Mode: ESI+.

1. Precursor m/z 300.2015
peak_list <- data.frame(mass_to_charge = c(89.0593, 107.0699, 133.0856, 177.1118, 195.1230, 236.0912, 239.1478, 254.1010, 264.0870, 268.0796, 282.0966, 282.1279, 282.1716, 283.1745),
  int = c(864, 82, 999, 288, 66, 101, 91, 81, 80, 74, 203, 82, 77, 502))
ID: Tentatively Hexaethylene glycol, OCCOCCOCCOCCOCCOCCO or a related isomer (C12H26O7, [M+NH4]+). A better scan would help confirm this. Confidence 0.55. Elutes at 2.6 min.
Chance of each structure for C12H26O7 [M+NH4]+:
Hexaethylene glycol, OCCOCCOCCOCCOCCOCCO: 0.24
other: 0.76
Peak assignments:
89.0593 C4H9O2+
107.0699 C4H11O3+
133.0856 C6H13O3+
239.1478 C10H23O6+ loss of C2H7NO
283.1745 C12H27O7+ loss of NH3

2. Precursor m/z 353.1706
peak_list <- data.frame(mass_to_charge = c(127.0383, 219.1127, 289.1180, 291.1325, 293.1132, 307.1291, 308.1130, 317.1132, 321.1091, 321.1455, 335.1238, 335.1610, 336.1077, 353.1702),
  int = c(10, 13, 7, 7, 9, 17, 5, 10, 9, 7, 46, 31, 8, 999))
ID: Ion formula probably C17H25N2O6+. Another ion of the same compound would help confirm this. Elutes at 2.7 min.

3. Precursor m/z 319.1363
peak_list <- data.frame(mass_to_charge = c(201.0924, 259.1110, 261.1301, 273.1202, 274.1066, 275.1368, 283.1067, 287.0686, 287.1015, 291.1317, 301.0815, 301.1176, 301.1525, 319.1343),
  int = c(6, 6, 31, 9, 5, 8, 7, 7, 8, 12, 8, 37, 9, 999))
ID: Probably not a sample metabolite as such: calcium adduct ion, CaC12H27N2O3S+. Confidence 0.67. Elutes at 2.7 min.

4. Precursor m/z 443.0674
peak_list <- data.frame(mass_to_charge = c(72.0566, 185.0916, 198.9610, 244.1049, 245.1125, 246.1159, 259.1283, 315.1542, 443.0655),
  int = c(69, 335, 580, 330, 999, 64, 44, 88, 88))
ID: Ranked ion formulas (unconfirmed): C18H20ClN2O7S+ (score 0.48, explains 89%). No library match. Elutes at 2.8 min.

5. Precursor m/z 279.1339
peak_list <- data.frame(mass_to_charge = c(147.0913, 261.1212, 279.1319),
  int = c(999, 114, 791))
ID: Tentatively alpha-ribazole, Cc1cc2ncn(C3OC(CO)C(O)C3O)c2cc1C or a related isomer (C14H18N2O4, [M+H]+). Class: Nucleoside and nucleotide analogues. Confidence 0.53. Elutes at 2.8 min.
Chance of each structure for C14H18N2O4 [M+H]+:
alpha-ribazole, Cc1cc2ncn(C3OC(CO)C(O)C3O)c2cc1C: 0.48
other: 0.52
Peak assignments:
147.0913 C9H11N2+
279.1319 precursor

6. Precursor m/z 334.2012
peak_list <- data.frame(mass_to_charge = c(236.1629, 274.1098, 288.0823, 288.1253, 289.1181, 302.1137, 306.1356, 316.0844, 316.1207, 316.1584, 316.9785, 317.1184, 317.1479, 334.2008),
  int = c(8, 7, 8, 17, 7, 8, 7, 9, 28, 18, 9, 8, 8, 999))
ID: Ion formula probably C19H28NO4+. The call may need more than this one scan. Elutes at 2.8 min.

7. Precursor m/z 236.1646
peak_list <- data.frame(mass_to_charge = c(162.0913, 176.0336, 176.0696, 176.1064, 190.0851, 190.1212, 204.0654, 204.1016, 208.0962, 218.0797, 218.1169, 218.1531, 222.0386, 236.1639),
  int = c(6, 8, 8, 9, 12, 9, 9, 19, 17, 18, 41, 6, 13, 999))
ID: Ion formula probably C14H22NO2+. A better scan would help confirm this. Elutes at 2.8 min.

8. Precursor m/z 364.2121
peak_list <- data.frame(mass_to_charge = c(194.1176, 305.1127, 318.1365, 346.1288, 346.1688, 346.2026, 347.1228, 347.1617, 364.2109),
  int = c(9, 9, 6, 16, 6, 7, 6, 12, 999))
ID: Composition C20H30NO5+; not identified further. A better scan would help confirm this. Elutes at 2.8 min.

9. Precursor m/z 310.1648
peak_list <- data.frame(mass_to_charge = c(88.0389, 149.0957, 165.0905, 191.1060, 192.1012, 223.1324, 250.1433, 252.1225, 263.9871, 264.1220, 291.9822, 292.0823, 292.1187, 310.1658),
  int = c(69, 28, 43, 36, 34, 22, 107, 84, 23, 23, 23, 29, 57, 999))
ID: Losses from the precursor: C2H6O to 264.1220, C2H4O2 to 250.1433. By mass alone: 165.0905 C10H13O2+, 149.0957 C10H13O+, 88.0389 C3H6NO2+. Ranked ion formulas (unconfirmed): C16H24NO5+ (score 0.47, explains 65%). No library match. Elutes at 2.8 min.

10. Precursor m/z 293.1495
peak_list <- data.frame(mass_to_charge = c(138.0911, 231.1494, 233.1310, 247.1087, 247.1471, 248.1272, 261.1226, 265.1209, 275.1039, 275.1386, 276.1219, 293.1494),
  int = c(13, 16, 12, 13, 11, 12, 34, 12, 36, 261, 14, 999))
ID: [M+H]+ of C15H20N2O4; best candidate, uncertain: Epiderstatin, CC1CC(C)C(O)=NC1=CC(=O)CC1CC(=O)N=C(O)C1. Confidence 0.57. Elutes at 2.9 min.
Chance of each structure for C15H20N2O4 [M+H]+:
Epiderstatin, CC1CC(C)C(O)=NC1=CC(=O)CC1CC(=O)N=C(O)C1: 0.57
CC1(C)CC(=N)C(=C(O)CC2CC(=O)NC(=O)C2)C(=O)C1: 0.03
other: 0.40
Peak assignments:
138.0911 C8H12NO+
248.1272 C14H18NO3+ loss of CH3NO
261.1226 C14H17N2O3+ loss of CH4O
275.1386 C15H19N2O3+ loss of H2O
276.1219 C15H18NO4+ loss of NH3
293.1494 precursor

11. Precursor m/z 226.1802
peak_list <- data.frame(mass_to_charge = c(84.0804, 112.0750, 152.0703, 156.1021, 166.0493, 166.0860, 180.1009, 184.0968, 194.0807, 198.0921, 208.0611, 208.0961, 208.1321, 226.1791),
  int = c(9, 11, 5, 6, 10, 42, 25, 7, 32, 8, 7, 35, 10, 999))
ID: Ion formula probably C13H24NO2+. The call may need more than this one scan. Elutes at 2.9 min.

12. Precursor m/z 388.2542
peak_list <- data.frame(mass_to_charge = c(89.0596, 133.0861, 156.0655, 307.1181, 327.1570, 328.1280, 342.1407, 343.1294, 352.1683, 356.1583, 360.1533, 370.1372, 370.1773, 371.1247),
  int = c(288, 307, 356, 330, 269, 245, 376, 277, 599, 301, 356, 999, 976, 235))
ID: Ion formula probably C16H38NO9+. A better scan would help confirm this. Elutes at 3.0 min.

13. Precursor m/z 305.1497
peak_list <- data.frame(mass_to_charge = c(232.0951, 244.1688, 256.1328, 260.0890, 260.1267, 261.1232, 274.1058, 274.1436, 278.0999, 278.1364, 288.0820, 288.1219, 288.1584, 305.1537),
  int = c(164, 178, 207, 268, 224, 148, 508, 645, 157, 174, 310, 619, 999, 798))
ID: Losses from the precursor: NH3 to 288.1219, CH5N to 274.1058, CH3NO to 260.1267. No confident formula. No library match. Elutes at 3.0 min.

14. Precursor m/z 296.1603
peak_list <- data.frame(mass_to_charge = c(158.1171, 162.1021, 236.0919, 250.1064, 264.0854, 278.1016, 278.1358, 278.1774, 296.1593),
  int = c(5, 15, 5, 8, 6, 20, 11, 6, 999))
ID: Ion formula probably C14H22N3O4+. Another ion of the same compound would help confirm this. Elutes at 3.0 min.

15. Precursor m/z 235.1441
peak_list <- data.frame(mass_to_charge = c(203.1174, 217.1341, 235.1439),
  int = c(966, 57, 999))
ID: Ion formula probably C13H19N2O2+. Confidence 0.84. Elutes at 3.1 min.
Peak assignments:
203.1174 C12H15N2O+ loss of CH4O
235.1439 precursor

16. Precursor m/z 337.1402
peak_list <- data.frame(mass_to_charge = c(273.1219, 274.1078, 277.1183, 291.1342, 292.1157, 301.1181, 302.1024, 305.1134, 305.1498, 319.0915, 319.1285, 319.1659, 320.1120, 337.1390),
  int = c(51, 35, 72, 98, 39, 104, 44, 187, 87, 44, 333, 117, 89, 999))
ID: Ion formula probably C16H21N2O6+. Elutes at 3.1 min.

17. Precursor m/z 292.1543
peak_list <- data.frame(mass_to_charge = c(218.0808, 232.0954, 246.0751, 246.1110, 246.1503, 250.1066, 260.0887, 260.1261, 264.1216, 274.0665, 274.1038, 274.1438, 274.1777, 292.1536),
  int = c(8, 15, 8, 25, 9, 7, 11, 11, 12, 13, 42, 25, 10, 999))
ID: Ion formula probably C16H22NO4+. The call may need more than this one scan. Elutes at 3.1 min.

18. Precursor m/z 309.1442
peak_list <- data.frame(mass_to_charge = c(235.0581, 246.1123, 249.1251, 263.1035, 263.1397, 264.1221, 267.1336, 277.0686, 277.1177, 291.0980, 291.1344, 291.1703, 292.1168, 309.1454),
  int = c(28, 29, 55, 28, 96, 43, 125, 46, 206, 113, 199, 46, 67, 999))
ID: Losses from the precursor: NH3 to 292.1168, CH4O to 277.1177, C2H2O to 267.1336, CH3NO to 264.1221. No confident formula. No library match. Elutes at 3.1 min.

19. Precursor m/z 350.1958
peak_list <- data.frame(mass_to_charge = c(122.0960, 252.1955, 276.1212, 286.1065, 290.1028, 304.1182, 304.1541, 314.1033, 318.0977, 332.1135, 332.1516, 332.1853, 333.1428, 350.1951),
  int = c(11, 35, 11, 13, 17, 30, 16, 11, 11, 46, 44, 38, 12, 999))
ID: By mass alone: 122.0960 C8H12N+. No confident formula. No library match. Elutes at 3.2 min.

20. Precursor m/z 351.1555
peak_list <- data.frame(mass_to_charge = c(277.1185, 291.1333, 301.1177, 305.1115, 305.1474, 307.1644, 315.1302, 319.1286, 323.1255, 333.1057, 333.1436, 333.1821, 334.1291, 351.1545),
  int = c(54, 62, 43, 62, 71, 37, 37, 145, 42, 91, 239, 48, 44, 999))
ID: Ion formula probably C17H23N2O6+. Elutes at 3.2 min.

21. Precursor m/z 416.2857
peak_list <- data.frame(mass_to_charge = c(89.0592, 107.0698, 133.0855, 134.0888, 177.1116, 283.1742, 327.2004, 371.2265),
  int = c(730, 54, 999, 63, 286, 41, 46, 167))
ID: Ion C18H42NO9+, likely [M+NH4]+ of C18H38O9; structure open. Class: Organooxygen compounds. Confidence 0.84. Elutes at 3.2 min.
Chance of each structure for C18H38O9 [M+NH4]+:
3,6,9,12,15,18,21,24-octaoxahexacosan-1-ol, CCOCCOCCOCCOCCOCCOCCOCCOCCO: 0.41
other: 0.59
Peak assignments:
89.0592 C4H9O2+
107.0698 C4H11O3+
133.0855 C6H13O3+
177.1116 C8H17O4+
283.1742 C12H27O7+
327.2004 C14H31O8+ loss of C4H11NO
371.2265 C16H35O9+ loss of C2H7N

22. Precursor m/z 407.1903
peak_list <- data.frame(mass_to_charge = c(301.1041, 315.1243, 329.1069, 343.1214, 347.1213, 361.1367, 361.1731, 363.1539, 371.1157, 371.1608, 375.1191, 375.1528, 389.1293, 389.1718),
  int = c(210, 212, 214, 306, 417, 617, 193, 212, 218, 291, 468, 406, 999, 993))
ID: Reads as metal adduct ion. Confidence 0.64. Elutes at 3.3 min.

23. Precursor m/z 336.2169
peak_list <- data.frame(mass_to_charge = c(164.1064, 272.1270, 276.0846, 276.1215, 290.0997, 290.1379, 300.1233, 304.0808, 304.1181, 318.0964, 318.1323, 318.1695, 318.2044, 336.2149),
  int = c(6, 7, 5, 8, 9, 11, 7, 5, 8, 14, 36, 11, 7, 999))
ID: Probably not a sample metabolite as such: calcium adduct ion, CaC13H34N3O4+. Confidence 0.58. Elutes at 3.3 min.

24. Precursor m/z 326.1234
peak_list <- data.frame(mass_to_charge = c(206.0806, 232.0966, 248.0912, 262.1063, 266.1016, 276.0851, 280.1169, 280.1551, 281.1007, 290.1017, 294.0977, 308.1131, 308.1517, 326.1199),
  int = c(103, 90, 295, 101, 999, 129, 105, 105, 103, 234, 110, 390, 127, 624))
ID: Losses from the precursor: 2 H2O to 290.1017, CH3NO to 281.1007, CH2O2 to 280.1169, C2H4O2 to 266.1016. No confident formula. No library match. Elutes at 3.3 min.

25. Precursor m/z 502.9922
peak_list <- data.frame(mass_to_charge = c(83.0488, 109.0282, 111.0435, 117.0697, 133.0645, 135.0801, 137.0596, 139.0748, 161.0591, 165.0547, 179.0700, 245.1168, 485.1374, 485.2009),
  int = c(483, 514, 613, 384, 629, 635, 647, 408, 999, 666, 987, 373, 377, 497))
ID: By mass alone: 139.0748 C8H11O2+, 137.0596 C8H9O2+, 135.0801 C9H11O+, 117.0697 C9H9+, 111.0435 C6H7O2+, 109.0282 C6H5O2+, 83.0488 C5H7O+. No confident formula. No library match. Elutes at 3.4 min.

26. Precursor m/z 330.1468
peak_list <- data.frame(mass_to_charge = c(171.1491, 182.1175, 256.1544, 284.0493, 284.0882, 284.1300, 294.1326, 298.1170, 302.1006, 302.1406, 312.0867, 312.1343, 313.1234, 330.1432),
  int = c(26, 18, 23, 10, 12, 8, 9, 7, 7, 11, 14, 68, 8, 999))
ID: Ion formula probably C17H20N3O4+. Elutes at 3.4 min.

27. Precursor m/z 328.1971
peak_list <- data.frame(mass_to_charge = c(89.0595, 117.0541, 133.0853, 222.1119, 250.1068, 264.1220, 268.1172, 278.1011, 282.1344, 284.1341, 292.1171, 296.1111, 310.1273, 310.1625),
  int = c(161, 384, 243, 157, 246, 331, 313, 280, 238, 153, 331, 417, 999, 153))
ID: Ion formula probably C13H30NO8+. A better scan would help confirm this. Elutes at 3.4 min.

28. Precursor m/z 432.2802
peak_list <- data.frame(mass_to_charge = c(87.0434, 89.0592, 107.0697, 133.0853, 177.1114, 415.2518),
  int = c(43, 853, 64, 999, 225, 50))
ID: [M+NH4]+ of C18H38O10, probably Nonaethylene glycol, OCCOCCOCCOCCOCCOCCOCCOCCOCCO. Class: Organooxygen compounds. Confidence 0.88. Elutes at 3.4 min.
Chance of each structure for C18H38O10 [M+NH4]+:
Nonaethylene glycol, OCCOCCOCCOCCOCCOCCOCCOCCOCCO: 0.88
other: 0.12
Peak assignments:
87.0434 C4H7O2+
89.0592 C4H9O2+ (piece *CCOCCO)
107.0697 C4H11O3+ (piece *OCCOCCO)
133.0853 C6H13O3+ (piece *CCOCCOCCO)
177.1114 C8H17O4+ (piece *CCOCCOCCOCCO)
415.2518 C18H39O10+ loss of NH3

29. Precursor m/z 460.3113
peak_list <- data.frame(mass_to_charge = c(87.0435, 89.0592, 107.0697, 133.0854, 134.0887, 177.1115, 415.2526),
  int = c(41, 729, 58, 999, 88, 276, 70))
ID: [M+NH4]+ of C20H42O10; best candidate, uncertain: PEG-10EO, CCOCCOCCOCCOCCOCCOCCOCCOCCOCCO. Class: Organooxygen compounds. Confidence 0.55. Elutes at 3.4 min.
Chance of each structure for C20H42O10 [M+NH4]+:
PEG-10EO, CCOCCOCCOCCOCCOCCOCCOCCOCCOCCO: 0.55
other: 0.45
Peak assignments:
87.0435 C4H7O2+
89.0592 C4H9O2+
107.0697 C4H11O3+
133.0854 C6H13O3+
177.1115 C8H17O4+
415.2526 C18H39O10+ loss of C2H7N

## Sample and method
Source given for the study: environmental samples
Mass spectrometer: LTQ Orbitrap Elite
Sample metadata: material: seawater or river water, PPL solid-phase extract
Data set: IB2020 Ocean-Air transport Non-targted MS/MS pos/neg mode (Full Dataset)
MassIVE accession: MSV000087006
